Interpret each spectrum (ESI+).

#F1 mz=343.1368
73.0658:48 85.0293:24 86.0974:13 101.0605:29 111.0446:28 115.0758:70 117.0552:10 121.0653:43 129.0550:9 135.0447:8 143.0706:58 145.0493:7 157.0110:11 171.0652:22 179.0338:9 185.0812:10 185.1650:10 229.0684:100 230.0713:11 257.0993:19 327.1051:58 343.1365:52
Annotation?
Small ions: 117.0552 C5H9O3+, 101.0605 C5H9O2+, 86.0974 C5H12N+, 85.0293 C4H5O2+, 73.0658 C4H9O+. Retention time: 5.1 min.

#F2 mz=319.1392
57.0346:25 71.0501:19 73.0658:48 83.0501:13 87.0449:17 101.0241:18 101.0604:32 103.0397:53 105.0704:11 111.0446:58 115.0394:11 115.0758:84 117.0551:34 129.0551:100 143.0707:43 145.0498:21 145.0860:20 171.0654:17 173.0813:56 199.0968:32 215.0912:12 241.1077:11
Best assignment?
Formula candidates: C14H23O8+ (100% of fragment height); C15H19N4O4+ (100% of fragment height). Top candidate: [M+H]+ of C14H22O8. If C14H23O8+: fragments: 241.1077 C12H17O5+, 215.0912 C10H15O5+, 199.0968 C10H15O4+, 173.0813 C8H13O4+, 171.0654 C8H11O4+, 145.0860 C7H13O3+, 145.0498 C6H9O4+, 129.0551 C6H9O3+, 117.0551 C5H9O3+, 115.0758 C6H11O2+, 115.0394 C5H7O3+, 111.0446 C6H7O2+, 105.0704 C8H9+, 103.0397 C4H7O3+, 101.0604 C5H9O2+, 101.0241 C4H5O3+, 87.0449 C4H7O2+, 83.0501 C5H7O+, 73.0658 C4H9O+, 71.0501 C4H7O+, 57.0346 C3H5O+. Neutral losses: C6H10O4 to 173.0813. Retention time: 4.7 min.

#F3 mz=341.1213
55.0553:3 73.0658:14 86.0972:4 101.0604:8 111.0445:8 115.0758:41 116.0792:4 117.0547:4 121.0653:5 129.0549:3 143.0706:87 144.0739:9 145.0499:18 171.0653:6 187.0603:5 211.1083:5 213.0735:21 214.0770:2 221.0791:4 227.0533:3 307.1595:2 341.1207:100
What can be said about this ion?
Small ions: 101.0604 C5H9O2+, 73.0658 C4H9O+. Retention time: 4.8 min.

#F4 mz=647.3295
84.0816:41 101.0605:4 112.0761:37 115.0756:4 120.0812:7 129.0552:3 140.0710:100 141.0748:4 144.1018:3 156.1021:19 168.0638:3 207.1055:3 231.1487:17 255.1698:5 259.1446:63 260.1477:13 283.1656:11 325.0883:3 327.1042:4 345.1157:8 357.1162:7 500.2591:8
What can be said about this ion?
Small ions: 120.0812 C8H10N+, 84.0816 C5H10N+. Retention time: 4.8 min.

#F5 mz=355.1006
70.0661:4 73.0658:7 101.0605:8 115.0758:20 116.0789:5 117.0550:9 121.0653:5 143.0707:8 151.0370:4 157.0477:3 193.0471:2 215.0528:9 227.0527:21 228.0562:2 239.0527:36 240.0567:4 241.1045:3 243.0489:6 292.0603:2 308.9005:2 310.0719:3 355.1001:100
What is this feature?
Small ions: 117.0550 C5H9O3+, 101.0605 C5H9O2+, 73.0658 C4H9O+, 70.0661 C4H8N+. Retention time: 4.7 min.

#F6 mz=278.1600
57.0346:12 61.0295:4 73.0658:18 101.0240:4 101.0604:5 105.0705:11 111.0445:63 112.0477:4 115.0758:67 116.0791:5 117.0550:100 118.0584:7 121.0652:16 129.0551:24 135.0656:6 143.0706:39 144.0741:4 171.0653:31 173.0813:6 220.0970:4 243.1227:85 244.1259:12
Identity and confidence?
Best ion formula, uncertain: C12H24NO6+. Another ion of the same compound would help confirm this. Estimated probability 0.55. Retention time: 5.0 min.
Assigned peaks: 243.1227 = C12H19O5+ loss of H2O + NH3 | 173.0813 = C8H13O4+ loss of C4H11NO2 | 135.0656 = C5H11O4+ loss of C7H13NO2 | 129.0551 = C6H9O3+ loss of C6H15NO3 | 121.0652 = C8H9O+ loss of C4H15NO5 | 117.0550 = C5H9O3+ loss of C7H15NO3 | 115.0758 = C6H11O2+ loss of C6H13NO4 | 111.0445 = C6H7O2+ loss of C6H17NO4 | 105.0705 = C8H9+ loss of C4H15NO6 | 101.0604 = C5H9O2+ loss of C7H15NO4 | 73.0658 = C4H9O+ | 61.0295 = C2H5O2+ | 57.0346 = C3H5O+

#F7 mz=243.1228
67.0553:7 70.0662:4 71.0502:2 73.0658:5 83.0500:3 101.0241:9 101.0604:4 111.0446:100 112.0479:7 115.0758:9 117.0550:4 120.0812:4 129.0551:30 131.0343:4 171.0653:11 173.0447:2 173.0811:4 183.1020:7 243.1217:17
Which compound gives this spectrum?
Best ion formula, uncertain: C12H19O5+. May be an in-source fragment. Estimated probability 0.73. Retention time: 5.1 min.
Assigned peaks: 243.1217 = precursor | 183.1020 = C10H15O3+ loss of C2H4O2 | 171.0653 = C8H11O4+ loss of C4H8O | 131.0343 = C5H7O4+ loss of C7H12O | 129.0551 = C6H9O3+ loss of C6H10O2 | 117.0550 = C5H9O3+ loss of C7H10O2 | 115.0758 = C6H11O2+ loss of C6H8O3 | 111.0446 = C6H7O2+ loss of C6H12O3 | 101.0241 = C4H5O3+ loss of C8H14O2 | 73.0658 = C4H9O+ loss of C8H10O4 | 67.0553 = C5H7+ loss of C7H12O5

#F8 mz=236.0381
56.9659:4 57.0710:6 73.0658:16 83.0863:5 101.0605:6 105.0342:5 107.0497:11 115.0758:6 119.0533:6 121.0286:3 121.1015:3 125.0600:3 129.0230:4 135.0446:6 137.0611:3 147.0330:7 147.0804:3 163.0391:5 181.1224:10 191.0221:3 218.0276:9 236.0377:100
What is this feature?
Neutral losses: H2O to 218.0276. Small ions: 137.0611 C8H9O2+. Retention time: 4.7 min.

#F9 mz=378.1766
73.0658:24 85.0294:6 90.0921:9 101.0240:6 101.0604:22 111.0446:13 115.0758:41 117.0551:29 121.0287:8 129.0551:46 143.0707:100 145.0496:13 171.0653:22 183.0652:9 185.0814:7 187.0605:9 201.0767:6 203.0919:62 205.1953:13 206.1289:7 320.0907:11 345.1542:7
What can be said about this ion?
Formula candidates: C16H28NO9+ (93% of fragment height). If C16H28NO9+: peaks explained: 203.0919 C9H15O5+, 201.0767 C9H13O5+, 187.0605 C8H11O5+, 185.0814 C9H13O4+, 183.0652 C9H11O4+, 171.0653 C8H11O4+, 145.0496 C6H9O4+, 129.0551 C6H9O3+, 121.0287 C7H5O2+, 117.0551 C5H9O3+, 115.0758 C6H11O2+, 111.0446 C6H7O2+, 101.0604 C5H9O2+, 101.0240 C4H5O3+, 85.0294 C4H5O2+, 73.0658 C4H9O+. Retention time: 4.7 min.

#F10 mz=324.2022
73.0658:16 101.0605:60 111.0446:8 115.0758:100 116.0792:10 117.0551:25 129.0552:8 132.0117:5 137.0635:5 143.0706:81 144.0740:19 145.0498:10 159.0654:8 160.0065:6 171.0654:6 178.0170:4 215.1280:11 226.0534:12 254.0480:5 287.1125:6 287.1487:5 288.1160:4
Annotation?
Formula candidates: C14H30NO7+ (68% of fragment height). Top candidate: [M+NH4]+ of C14H26O7. If C14H30NO7+: fragment formulas: 215.1280 C11H19O4+, 171.0654 C8H11O4+, 159.0654 C7H11O4+, 145.0498 C6H9O4+, 129.0552 C6H9O3+, 117.0551 C5H9O3+, 115.0758 C6H11O2+, 111.0446 C6H7O2+, 101.0605 C5H9O2+, 73.0658 C4H9O+. Retention time: 4.7 min.

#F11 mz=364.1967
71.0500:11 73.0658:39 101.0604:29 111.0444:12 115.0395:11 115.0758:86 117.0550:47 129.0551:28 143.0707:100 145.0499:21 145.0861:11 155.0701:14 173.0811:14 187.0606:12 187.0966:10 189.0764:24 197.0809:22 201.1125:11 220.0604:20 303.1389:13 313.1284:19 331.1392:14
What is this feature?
Formula candidates: C16H30NO8+ (84% of fragment height). If C16H30NO8+: assigned ions: 201.1125 C10H17O4+, 197.0809 C10H13O4+, 189.0764 C8H13O5+, 187.0966 C9H15O4+, 187.0606 C8H11O5+, 173.0811 C8H13O4+, 155.0701 C8H11O3+, 145.0861 C7H13O3+, 145.0499 C6H9O4+, 129.0551 C6H9O3+, 117.0550 C5H9O3+, 115.0758 C6H11O2+, 115.0395 C5H7O3+, 111.0444 C6H7O2+, 101.0604 C5H9O2+, 73.0658 C4H9O+, 71.0500 C4H7O+. Retention time: 4.8 min.

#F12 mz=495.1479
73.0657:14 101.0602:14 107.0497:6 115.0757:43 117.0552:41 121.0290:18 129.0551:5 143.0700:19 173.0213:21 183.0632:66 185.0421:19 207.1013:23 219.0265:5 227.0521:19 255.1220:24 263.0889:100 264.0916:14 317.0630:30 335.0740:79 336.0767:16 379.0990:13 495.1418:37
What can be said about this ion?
Ion C21H28NaO12+, likely [M+Na]+ of C21H28O12; structure open. Estimated probability 0.78. Retention time: 5.0 min.
Assigned peaks: 379.0990 = C16H20NaO9+ loss of C5H8O3 | 335.0740 = C14H16NaO8+ loss of C7H12O4 | 317.0630 = C14H14NaO7+ loss of C7H14O5 | 263.0889 = C12H16NaO5+ | 227.0521 = C8H12NaO6+ | 219.0265 = C9H8NaO5+ | 185.0421 = C6H10NaO5+ | 183.0632 = C7H12NaO4+ | 173.0213 = C8H6NaO3+ | 129.0551 = C6H9O3+ | 121.0290 = C7H5O2+ | 117.0552 = C5H9O3+ | 115.0757 = C6H11O2+ | 107.0497 = C7H7O+ | 101.0602 = C5H9O2+ | 73.0657 = C4H9O+

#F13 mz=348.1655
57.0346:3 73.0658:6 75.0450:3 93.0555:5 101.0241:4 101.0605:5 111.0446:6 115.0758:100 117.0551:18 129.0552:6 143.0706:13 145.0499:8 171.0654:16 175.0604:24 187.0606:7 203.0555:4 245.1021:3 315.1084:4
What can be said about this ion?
Best ion formula, uncertain: C15H26NO8+. Estimated probability 0.53. Retention time: 4.8 min.
Assigned peaks: 187.0606 = C8H11O5+ loss of C7H15NO3 | 175.0604 = C7H11O5+ loss of C8H15NO3 | 171.0654 = C8H11O4+ loss of C7H15NO4 | 145.0499 = C6H9O4+ | 129.0552 = C6H9O3+ | 117.0551 = C5H9O3+ | 115.0758 = C6H11O2+ | 111.0446 = C6H7O2+ | 101.0605 = C5H9O2+ | 101.0241 = C4H5O3+ | 93.0555 = C3H9O3+ | 73.0658 = C4H9O+

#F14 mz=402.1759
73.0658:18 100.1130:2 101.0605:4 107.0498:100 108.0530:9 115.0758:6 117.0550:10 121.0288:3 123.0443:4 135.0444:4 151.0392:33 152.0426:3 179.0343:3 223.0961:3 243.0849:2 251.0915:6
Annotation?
Best ion formula, uncertain: C16H29NNaO9+. Another ion of the same compound would help confirm this. Estimated probability 0.54. Retention time: 4.8 min.
Assigned peaks: 151.0392 = C8H7O3+ | 117.0550 = C5H9O3+ | 115.0758 = C6H11O2+ | 107.0498 = C7H7O+ | 101.0605 = C5H9O2+ | 73.0658 = C4H9O+

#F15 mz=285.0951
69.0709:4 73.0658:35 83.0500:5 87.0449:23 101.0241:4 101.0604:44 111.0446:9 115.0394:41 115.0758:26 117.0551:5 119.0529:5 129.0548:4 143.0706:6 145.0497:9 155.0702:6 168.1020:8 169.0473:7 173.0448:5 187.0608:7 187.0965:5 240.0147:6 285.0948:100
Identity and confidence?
Formula candidates: C13H17O7+ (84% of fragment height). Small ions: 117.0551 C5H9O3+, 115.0394 C5H7O3+, 101.0604 C5H9O2+, 101.0241 C4H5O3+, 87.0449 C4H7O2+, 83.0500 C5H7O+, 73.0658 C4H9O+, 69.0709 C5H9+. Retention time: 4.8 min.

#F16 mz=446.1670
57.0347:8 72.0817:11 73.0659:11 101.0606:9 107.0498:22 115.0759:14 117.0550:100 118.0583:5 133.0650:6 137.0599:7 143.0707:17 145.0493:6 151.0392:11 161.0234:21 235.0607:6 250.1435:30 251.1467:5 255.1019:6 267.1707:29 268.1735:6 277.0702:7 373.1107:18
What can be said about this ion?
Small ions: 117.0550 C5H9O3+, 101.0606 C5H9O2+, 73.0659 C4H9O+, 72.0817 C4H10N+, 57.0347 C3H5O+. Retention time: 4.7 min.

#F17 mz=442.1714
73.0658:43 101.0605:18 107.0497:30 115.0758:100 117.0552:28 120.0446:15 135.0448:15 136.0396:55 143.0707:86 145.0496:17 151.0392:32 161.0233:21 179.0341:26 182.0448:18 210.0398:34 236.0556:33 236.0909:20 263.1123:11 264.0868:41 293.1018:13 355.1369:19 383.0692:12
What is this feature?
Formula candidates: C20H28NO10+ (96% of fragment height). If C20H28NO10+: assigned ions: 293.1018 C15H17O6+, 264.0868 C13H14NO5+, 263.1123 C11H19O7+, 236.0556 C11H10NO5+, 210.0398 C9H8NO5+, 182.0448 C8H8NO4+, 179.0341 C9H7O4+, 161.0233 C9H5O3+, 151.0392 C8H7O3+, 145.0496 C6H9O4+, 135.0448 C8H7O2+, 117.0552 C5H9O3+, 115.0758 C6H11O2+, 107.0497 C7H7O+, 101.0605 C5H9O2+, 73.0658 C4H9O+. Retention time: 4.9 min.

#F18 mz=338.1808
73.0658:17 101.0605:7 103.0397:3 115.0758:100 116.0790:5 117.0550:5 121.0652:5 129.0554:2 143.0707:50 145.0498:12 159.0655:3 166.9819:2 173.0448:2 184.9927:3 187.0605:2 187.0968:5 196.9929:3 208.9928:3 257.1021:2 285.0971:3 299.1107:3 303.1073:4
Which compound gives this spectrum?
Formula candidates: C14H28NO8+ (74% of fragment height). Top candidate: [M+NH4]+ of C14H24O8. If C14H28NO8+: fragments: 187.0968 C9H15O4+, 145.0498 C6H9O4+, 121.0652 C8H9O+, 117.0550 C5H9O3+, 115.0758 C6H11O2+, 101.0605 C5H9O2+, 73.0658 C4H9O+. Retention time: 5.1 min.

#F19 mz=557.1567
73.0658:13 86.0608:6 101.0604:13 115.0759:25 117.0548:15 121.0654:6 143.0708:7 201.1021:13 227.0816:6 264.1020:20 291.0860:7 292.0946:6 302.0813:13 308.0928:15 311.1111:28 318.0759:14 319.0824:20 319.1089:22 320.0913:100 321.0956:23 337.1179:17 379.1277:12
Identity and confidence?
Small ions: 117.0548 C5H9O3+, 101.0604 C5H9O2+, 86.0608 C4H8NO+, 73.0658 C4H9O+. Retention time: 4.6 min.

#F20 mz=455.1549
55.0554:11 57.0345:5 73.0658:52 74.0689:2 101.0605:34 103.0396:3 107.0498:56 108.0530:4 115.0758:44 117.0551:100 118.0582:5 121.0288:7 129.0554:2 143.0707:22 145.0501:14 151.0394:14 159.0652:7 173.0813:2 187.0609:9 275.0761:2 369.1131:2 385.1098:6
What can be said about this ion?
Formula candidates: C21H27O11+ (89% of fragment height). Top candidate: [M+H]+ of C21H26O11. If C21H27O11+: assigned ions: 187.0609 C8H11O5+, 159.0652 C7H11O4+, 151.0394 C8H7O3+, 145.0501 C6H9O4+, 121.0288 C7H5O2+, 117.0551 C5H9O3+, 115.0758 C6H11O2+, 107.0498 C7H7O+, 101.0605 C5H9O2+, 73.0658 C4H9O+, 57.0345 C3H5O+, 55.0554 C4H7+. Retention time: 4.8 min.

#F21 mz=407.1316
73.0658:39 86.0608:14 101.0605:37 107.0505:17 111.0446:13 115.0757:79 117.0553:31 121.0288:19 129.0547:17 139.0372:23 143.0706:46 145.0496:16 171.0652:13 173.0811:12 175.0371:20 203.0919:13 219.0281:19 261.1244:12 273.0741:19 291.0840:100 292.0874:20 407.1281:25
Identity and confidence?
Formula candidates: C14H24N4O8P+ (100% of fragment height). Small ions: 117.0553 C5H9O3+, 107.0505 C7H7O+, 101.0605 C5H9O2+, 86.0608 C4H8NO+, 73.0658 C4H9O+. Retention time: 4.8 min.

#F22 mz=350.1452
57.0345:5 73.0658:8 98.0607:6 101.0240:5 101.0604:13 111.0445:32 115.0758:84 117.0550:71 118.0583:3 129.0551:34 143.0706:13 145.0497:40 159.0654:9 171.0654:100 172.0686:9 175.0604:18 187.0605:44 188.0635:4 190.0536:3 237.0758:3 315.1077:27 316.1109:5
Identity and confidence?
Small ions: 117.0550 C5H9O3+, 101.0604 C5H9O2+, 98.0607 C5H8NO+, 73.0658 C4H9O+. Retention time: 4.7 min.

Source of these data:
Organism: Fusarium fujikuroi
Instrument: Q Exactive
Sample: material: culture extract; treatment: conditioned medium of R. solanacearum ΔrmyA mutant (no ralsolamycin); medium: high-nitrogen ICI medium (60 mM NH4NO3)
Title: Fusarium
